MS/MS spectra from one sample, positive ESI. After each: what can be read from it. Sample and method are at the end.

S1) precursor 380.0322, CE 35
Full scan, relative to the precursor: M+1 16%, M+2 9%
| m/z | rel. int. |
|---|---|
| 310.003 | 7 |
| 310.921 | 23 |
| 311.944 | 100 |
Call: Reads as inorganic or metal-containing ion. This scan alone may not settle the call. Elutes at 33.8 min.

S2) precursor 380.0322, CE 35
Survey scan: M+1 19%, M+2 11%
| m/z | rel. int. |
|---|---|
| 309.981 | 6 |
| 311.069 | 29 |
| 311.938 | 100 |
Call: Reads as inorganic or metal-containing ion. This scan alone may not settle the call. Elutes at 34.1 min.

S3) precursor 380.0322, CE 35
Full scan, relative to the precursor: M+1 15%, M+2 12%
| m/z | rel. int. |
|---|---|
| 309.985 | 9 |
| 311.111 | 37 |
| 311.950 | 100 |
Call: Reads as inorganic or metal-containing ion. This scan alone may not settle the call. Elutes at 33.7 min.

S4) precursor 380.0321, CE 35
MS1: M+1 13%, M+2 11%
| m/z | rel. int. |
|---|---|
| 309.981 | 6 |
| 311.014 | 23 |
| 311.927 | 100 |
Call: Reads as inorganic or metal-containing ion. This scan alone may not settle the call. Elutes at 33.8 min.

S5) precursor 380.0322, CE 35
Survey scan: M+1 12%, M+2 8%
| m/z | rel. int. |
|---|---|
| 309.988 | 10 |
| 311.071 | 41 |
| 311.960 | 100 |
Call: Reads as inorganic or metal-containing ion. This scan alone may not settle the call. Elutes at 33.7 min.

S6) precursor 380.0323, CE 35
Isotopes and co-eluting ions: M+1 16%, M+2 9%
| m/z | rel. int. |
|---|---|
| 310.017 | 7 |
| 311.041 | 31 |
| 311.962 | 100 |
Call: Reads as inorganic or metal-containing ion. This scan alone may not settle the call. Elutes at 33.9 min.

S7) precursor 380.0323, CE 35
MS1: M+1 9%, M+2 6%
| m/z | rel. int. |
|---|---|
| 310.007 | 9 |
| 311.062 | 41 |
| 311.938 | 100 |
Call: Reads as inorganic or metal-containing ion. This scan alone may not settle the call. Elutes at 33.7 min.

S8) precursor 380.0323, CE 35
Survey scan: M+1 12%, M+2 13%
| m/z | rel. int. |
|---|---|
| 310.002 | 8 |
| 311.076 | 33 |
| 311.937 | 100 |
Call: Reads as inorganic or metal-containing ion. This scan alone may not settle the call. Elutes at 34.0 min.

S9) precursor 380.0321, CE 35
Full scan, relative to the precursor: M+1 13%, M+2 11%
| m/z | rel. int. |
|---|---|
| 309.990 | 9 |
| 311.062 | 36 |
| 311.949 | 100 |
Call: Reads as inorganic or metal-containing ion. Elutes at 33.9 min.

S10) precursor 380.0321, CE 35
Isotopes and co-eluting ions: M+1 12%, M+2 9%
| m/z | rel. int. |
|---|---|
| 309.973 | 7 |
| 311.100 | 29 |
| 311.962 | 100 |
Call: Reads as inorganic or metal-containing ion. This scan alone may not settle the call. Elutes at 33.9 min.

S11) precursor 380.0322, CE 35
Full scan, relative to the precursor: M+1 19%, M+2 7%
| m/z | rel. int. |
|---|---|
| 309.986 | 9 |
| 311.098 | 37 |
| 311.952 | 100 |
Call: Reads as inorganic or metal-containing ion. Elutes at 33.8 min.

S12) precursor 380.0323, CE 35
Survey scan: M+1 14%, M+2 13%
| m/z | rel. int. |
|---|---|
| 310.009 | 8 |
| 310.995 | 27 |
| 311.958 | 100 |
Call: Reads as inorganic or metal-containing ion. This scan alone may not settle the call. Elutes at 34.0 min.

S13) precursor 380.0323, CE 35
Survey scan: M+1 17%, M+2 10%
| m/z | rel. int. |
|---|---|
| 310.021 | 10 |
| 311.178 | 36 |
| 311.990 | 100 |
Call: Reads as inorganic or metal-containing ion. This scan alone may not settle the call. Elutes at 34.0 min.

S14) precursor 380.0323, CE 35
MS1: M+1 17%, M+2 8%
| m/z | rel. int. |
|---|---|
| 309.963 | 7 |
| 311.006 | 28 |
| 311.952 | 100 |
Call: Reads as inorganic or metal-containing ion. Elutes at 33.9 min.

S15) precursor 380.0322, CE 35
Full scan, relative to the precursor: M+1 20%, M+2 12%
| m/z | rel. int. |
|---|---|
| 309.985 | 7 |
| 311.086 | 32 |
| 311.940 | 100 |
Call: Reads as inorganic or metal-containing ion. This scan alone may not settle the call. Elutes at 34.1 min.

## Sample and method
Organism listed for the study: Spinacia oleracea
Mass spectrometer: LTQ-FT (Thermo Fisher Scientific)
Run details: cultivar: Nihon; organism: Spinacia oleracea; treatment: no film
